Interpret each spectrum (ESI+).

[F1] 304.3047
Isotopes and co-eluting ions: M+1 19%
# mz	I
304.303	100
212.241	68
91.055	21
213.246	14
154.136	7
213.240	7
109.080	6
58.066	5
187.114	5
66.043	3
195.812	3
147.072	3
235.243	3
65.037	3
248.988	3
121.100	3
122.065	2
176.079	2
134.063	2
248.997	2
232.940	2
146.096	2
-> Precursor loses C3H9NO2 to 213.240. Fragments with one fitting formula: 58.066 C3H8N+. No formula scored well. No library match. Observed at 261 s. Collision energy 15.

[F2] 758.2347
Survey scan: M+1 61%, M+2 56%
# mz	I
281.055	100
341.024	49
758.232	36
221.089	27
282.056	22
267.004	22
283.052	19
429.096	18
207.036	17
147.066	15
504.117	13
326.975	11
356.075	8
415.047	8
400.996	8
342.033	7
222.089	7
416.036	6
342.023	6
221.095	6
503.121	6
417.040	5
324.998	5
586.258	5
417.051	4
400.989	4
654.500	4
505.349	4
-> Candidate ion formulas, none certain: C29H44NO22+ 0.32; C47H36NO9+ 0.20. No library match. Observed at 262 s. Collision energy 15.

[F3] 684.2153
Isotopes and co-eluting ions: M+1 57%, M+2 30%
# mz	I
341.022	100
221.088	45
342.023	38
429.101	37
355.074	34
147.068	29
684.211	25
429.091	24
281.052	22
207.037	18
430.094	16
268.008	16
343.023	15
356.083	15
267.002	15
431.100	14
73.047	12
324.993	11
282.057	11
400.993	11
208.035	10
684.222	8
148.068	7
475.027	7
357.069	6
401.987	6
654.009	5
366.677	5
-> Candidate ion formulas, none certain: C30H38NO17+ 0.17. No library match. Observed at 265 s. Collision energy 15.

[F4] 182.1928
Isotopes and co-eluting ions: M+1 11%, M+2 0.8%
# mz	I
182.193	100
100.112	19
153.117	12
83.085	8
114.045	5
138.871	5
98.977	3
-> No formula scored well. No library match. Observed at 265 s. Collision energy 15.

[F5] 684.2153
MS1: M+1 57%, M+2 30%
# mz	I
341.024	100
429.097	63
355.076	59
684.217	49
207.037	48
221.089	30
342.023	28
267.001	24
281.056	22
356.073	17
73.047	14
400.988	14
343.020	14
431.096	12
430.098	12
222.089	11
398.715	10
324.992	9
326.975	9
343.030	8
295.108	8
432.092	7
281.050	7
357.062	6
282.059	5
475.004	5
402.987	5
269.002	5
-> Candidate ion formulas, none certain: C30H38NO17+ 0.14. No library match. Observed at 266 s. Collision energy 15.

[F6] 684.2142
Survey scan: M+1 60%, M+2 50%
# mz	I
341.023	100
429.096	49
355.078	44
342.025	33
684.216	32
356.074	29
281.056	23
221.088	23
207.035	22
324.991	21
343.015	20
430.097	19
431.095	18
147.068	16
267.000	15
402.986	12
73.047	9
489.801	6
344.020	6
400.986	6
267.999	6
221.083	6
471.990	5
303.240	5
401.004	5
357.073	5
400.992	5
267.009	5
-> Candidate ion formulas, none certain: C30H38NO17+ 0.19. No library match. Observed at 268 s. Collision energy 15.

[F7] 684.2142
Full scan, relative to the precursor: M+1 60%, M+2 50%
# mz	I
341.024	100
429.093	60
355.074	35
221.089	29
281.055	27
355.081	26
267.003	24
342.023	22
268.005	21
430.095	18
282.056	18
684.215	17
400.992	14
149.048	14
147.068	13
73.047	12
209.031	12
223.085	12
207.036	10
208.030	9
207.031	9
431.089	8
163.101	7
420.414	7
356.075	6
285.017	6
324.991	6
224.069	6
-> Candidate ion formulas, none certain: C30H38NO17+ 0.21. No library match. Observed at 269 s. Collision energy 15.

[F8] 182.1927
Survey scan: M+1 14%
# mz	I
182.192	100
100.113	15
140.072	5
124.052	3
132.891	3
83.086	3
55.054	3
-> Fragments with one fitting formula: 100.113 C6H14N+, 83.086 C6H11+. No formula scored well. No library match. Observed at 272 s. Collision energy 15.

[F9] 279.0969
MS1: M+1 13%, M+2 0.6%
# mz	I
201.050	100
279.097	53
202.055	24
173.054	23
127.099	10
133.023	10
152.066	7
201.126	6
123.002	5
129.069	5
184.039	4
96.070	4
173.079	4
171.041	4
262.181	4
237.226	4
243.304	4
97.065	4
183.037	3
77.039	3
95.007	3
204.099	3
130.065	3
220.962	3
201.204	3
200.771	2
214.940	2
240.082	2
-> Precursor loses C6H6 to 201.050. Candidate ion formulas, none certain: C13H15N2O5+ 0.37. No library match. Observed at 273 s. Collision energy 15.

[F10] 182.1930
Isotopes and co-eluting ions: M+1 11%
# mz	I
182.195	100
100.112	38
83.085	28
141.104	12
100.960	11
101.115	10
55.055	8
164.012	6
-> No formula scored well. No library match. Observed at 276 s. Collision energy 15.

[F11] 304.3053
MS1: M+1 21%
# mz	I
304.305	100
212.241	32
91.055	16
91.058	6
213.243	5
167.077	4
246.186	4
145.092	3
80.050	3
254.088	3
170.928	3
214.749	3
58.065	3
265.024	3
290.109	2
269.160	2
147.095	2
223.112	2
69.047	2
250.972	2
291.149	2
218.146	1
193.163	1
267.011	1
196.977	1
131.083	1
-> Fragments with one fitting formula: 80.050 C5H6N+, 58.065 C3H8N+. No formula scored well. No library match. Observed at 276 s. Collision energy 15.

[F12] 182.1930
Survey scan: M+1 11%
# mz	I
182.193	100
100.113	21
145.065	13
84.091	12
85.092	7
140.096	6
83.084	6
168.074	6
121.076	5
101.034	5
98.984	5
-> Fragments with one fitting formula: 100.113 C6H14N+. No formula scored well. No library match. Observed at 276 s. Collision energy 15.

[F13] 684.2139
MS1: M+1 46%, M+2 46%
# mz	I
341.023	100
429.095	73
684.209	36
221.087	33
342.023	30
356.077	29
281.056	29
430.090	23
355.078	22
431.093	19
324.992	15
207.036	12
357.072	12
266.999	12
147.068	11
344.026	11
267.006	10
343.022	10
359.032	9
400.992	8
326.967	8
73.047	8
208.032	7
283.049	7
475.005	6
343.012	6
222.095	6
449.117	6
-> Candidate ion formulas, none certain: C30H38NO17+ 0.31. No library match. Observed at 277 s. Collision energy 15.

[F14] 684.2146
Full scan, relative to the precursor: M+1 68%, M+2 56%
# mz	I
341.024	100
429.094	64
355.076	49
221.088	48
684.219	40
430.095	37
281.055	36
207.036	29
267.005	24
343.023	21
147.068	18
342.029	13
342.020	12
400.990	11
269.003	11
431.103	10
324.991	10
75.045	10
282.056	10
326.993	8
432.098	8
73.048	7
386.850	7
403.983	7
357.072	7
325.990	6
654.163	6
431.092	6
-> Fragments with one fitting formula: 75.045 C3H7O2+. Candidate ion formulas, none certain: C30H38NO17+ 0.22. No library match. Observed at 279 s. Collision energy 15.

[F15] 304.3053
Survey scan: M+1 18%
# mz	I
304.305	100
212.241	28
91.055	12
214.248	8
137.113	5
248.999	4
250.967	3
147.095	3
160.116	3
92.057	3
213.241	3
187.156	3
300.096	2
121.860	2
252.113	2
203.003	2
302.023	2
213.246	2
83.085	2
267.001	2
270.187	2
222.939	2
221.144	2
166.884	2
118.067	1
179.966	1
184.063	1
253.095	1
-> Precursor loses C3H9NO2 to 213.241. Fragments with one fitting formula: 83.085 C6H11+. No formula scored well. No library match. Observed at 284 s. Collision energy 15.

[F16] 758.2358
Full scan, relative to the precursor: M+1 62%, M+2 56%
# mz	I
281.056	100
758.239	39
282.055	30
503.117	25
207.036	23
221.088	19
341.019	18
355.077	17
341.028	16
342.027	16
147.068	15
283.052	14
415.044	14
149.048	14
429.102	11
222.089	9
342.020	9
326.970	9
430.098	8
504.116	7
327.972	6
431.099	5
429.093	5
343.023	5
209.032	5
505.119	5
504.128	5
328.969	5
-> Candidate ion formulas, none certain: C29H44NO22+ 0.27. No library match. Observed at 284 s. Collision energy 15.

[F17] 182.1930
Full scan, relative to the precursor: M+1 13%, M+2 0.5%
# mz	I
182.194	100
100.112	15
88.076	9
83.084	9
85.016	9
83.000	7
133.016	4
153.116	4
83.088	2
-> No formula scored well. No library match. Observed at 285 s. Collision energy 15.

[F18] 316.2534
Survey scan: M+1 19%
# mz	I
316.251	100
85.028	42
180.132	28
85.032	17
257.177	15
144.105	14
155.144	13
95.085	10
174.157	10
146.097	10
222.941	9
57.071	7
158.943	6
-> Precursor loses C3H9N to 257.177. Fragments with one fitting formula: 57.071 C4H9+. No formula scored well. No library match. Observed at 288 s. Collision energy 15.

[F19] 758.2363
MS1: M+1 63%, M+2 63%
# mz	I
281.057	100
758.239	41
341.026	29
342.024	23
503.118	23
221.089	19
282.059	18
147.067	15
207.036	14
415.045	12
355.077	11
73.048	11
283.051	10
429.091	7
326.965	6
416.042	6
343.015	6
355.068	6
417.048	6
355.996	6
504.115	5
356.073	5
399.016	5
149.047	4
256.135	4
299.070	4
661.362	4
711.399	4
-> Candidate ion formulas, none certain: C29H44NO22+ 0.25. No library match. Observed at 289 s. Collision energy 15.

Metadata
Acquired on: Waters SYNAPT G2-S
